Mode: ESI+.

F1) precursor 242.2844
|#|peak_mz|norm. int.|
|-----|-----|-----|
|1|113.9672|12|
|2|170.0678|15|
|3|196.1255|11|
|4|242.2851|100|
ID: Ion formula C16H36N+; adduct and structure open. Retention 686 s.

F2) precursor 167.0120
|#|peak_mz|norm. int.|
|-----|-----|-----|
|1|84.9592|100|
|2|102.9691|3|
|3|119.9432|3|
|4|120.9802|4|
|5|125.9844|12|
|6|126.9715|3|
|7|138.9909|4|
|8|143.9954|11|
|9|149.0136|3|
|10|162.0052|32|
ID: Reads as inorganic or metal-containing ion. Retention 772 s.

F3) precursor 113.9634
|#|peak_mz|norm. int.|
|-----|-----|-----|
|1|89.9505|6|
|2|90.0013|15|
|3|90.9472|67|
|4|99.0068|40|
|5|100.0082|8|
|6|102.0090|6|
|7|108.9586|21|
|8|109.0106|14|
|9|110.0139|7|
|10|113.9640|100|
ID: Probably not a sample metabolite as such: iron adduct ion, FeC2H4NO+. A better scan would help confirm this. Retention 758 s.

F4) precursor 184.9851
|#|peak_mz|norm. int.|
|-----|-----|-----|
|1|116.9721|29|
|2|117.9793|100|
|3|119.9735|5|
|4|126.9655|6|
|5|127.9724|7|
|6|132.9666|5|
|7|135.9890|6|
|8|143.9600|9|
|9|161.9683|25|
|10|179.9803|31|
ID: Reads as inorganic or metal-containing ion. Retention 760 s.

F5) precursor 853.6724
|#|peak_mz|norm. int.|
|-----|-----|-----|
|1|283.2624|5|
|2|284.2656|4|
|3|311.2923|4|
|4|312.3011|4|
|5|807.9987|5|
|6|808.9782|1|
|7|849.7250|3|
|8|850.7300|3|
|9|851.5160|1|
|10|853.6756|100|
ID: Ion formula probably C48H94NaO10+. Another ion of the same compound would help confirm this. Retention 701 s.

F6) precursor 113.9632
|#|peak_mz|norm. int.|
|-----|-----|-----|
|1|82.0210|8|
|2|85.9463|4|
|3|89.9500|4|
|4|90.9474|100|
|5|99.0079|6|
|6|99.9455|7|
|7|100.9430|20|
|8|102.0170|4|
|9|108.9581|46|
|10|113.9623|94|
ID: Reads as inorganic or metal-containing ion. Retention 654 s.

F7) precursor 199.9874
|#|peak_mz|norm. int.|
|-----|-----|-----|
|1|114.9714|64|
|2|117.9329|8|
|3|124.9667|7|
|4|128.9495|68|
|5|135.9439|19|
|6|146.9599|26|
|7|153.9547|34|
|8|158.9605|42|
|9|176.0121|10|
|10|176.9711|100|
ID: Reads as inorganic or metal-containing ion. Retention 653 s.

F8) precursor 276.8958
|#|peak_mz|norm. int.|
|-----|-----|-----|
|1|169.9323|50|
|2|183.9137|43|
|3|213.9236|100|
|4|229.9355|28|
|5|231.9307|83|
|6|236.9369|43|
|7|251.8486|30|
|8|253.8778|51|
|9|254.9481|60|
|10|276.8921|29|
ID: Reads as inorganic or metal-containing ion. Retention 637 s.

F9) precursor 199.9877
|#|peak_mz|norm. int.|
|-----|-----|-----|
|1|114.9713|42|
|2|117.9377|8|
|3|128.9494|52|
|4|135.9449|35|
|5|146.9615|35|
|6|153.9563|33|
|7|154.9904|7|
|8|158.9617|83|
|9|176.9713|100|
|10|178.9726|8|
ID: Reads as inorganic or metal-containing ion. Retention 773 s.

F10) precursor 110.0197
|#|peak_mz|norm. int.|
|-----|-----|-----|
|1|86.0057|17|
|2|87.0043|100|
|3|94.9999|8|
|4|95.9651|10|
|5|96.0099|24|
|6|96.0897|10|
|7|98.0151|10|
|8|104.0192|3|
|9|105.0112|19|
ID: Probably not a sample metabolite as such: magnesium adduct ion, MgC2H7O2Na+. A better scan would help confirm this. Retention 626 s.

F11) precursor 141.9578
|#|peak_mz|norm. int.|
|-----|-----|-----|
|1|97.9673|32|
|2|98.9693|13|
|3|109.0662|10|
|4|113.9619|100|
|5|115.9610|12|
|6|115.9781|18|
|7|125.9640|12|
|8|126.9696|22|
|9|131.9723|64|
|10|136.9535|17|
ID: Reads as inorganic or metal-containing ion. Retention 672 s.

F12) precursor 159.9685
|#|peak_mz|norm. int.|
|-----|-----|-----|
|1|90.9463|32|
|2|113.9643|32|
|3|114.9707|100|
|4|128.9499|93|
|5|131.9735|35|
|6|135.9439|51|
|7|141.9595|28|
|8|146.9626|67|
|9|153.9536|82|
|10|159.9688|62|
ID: Reads as inorganic or metal-containing ion. Retention 638 s.

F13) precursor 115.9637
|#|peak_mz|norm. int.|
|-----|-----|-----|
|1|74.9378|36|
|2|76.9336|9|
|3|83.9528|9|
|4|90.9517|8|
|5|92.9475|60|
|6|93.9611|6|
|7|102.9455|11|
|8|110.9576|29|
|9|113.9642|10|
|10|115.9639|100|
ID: Reads as inorganic or metal-containing ion. Retention 762 s.

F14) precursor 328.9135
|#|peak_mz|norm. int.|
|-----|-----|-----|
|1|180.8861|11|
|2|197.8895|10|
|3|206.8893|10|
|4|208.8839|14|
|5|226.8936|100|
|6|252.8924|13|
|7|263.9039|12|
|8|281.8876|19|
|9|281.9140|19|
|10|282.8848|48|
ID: Reads as inorganic or metal-containing ion. Retention 644 s.

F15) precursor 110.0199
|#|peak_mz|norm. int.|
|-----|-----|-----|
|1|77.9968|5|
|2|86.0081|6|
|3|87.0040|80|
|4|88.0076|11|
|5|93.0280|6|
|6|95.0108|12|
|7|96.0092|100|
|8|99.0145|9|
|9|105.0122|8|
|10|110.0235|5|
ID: Probably not a sample metabolite as such: magnesium adduct ion, MgC2H4N3O+. A better scan would help confirm this. Retention 658 s.

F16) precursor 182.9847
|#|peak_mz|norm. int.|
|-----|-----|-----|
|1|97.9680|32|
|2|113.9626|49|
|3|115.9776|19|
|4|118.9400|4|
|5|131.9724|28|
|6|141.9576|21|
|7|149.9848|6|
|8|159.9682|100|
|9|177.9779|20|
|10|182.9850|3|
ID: Reads as inorganic or metal-containing ion. Retention 671 s.

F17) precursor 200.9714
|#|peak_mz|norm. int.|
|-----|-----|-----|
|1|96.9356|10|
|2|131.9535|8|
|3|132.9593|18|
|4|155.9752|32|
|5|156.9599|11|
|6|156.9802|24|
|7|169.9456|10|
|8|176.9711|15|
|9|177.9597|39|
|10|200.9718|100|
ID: Reads as inorganic or metal-containing ion. Retention 735 s.

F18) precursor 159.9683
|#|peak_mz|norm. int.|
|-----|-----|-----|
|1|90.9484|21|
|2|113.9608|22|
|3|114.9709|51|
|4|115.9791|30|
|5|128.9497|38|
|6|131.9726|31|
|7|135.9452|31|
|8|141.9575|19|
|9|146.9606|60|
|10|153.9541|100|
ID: Reads as inorganic or metal-containing ion. Retention 672 s.

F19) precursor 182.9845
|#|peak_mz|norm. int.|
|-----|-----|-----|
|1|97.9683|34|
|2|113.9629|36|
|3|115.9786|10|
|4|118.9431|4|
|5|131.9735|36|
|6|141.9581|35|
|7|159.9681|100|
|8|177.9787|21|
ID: Reads as inorganic or metal-containing ion. Retention 637 s.

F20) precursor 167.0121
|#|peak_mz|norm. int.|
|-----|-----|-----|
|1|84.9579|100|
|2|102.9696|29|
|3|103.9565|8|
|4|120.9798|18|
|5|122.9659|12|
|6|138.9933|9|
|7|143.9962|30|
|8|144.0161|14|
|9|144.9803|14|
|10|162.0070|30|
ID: Reads as inorganic or metal-containing ion. Retention 642 s.

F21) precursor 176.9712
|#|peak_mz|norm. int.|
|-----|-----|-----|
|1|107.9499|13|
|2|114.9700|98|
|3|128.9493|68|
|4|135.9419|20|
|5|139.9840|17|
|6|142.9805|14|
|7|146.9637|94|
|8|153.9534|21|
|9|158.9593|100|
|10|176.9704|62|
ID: Reads as inorganic or metal-containing ion. Retention 776 s.

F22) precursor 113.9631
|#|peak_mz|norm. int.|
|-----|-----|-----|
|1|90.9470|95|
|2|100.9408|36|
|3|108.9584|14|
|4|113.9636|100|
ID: Reads as inorganic or metal-containing ion. Retention 685 s.

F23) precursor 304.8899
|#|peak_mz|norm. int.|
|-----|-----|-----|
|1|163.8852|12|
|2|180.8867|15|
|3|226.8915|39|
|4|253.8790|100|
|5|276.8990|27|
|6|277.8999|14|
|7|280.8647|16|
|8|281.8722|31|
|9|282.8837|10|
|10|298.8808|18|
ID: Reads as inorganic or metal-containing ion. A better scan would help confirm this. Retention 646 s.

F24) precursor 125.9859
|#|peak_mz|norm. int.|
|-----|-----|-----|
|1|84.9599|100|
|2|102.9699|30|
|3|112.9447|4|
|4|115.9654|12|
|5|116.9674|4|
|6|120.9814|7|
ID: Reads as inorganic or metal-containing ion. Retention 768 s.

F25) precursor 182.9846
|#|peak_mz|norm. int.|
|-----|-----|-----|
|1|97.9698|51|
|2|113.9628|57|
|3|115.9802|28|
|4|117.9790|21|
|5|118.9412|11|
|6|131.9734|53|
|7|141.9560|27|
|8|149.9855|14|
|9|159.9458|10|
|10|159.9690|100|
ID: Reads as inorganic or metal-containing ion. Retention 768 s.

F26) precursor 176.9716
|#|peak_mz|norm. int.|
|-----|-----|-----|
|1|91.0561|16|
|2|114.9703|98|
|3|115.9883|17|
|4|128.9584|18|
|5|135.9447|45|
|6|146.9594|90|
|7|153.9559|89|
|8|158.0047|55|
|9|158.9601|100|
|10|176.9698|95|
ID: Ion formula probably CH7O6P2+. Retention 652 s.

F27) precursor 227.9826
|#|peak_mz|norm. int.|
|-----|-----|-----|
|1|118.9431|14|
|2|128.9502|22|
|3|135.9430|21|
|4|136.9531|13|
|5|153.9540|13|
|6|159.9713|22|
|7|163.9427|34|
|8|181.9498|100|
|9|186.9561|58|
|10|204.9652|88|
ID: Reads as inorganic or metal-containing ion. Retention 657 s.

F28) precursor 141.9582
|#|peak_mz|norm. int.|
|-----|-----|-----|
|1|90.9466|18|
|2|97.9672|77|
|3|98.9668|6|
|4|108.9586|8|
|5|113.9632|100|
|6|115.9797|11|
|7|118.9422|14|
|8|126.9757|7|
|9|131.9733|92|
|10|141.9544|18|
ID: Reads as inorganic or metal-containing ion. Retention 640 s.

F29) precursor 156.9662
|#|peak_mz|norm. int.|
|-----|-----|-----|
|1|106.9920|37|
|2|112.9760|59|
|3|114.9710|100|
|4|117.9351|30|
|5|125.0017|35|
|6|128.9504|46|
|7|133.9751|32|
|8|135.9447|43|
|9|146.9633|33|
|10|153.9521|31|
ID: Reads as inorganic or metal-containing ion. Retention 638 s.

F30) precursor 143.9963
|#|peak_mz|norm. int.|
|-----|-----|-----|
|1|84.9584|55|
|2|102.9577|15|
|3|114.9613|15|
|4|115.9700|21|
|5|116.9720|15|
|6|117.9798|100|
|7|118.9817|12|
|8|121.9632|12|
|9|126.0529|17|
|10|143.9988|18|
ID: Reads as inorganic or metal-containing ion. Retention 765 s.

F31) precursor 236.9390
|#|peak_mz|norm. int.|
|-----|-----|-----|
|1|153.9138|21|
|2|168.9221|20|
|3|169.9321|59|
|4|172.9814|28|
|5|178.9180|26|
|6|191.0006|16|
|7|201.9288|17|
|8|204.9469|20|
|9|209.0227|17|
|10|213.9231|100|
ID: Reads as inorganic or metal-containing ion. Retention 641 s.

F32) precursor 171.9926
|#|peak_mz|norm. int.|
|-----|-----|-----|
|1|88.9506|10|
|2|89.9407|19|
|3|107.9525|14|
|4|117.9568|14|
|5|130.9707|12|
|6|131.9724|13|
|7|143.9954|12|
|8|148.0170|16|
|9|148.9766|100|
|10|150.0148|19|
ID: Reads as inorganic or metal-containing ion. Retention 630 s.

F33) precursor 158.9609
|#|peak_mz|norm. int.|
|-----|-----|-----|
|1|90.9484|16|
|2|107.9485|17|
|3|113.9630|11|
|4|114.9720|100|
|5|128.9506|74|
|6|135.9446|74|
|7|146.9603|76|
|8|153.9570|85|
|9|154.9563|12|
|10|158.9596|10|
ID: Reads as inorganic or metal-containing ion. Retention 775 s.

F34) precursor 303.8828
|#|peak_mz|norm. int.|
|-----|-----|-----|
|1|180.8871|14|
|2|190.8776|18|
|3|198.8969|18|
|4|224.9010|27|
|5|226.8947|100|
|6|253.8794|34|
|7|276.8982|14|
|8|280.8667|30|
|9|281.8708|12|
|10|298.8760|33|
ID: Reads as inorganic or metal-containing ion. Retention 627 s.

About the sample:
Species: Homo sapiens
Acquired on: maXis
Preparation in this study: Fecal samples extracted with ethanol; C18 reversed-phase UPLC on a Bruker maXis Impact, positive-mode LC-MS/MS.
Study design: Fecal samples from American Gut Project participants, a subset chosen for high or low plant consumption.
Extract: ethanol
Material: feces
Method: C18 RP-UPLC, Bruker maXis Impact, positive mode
Study: AGP high/low plant consumption subset
Tags: fecal, human
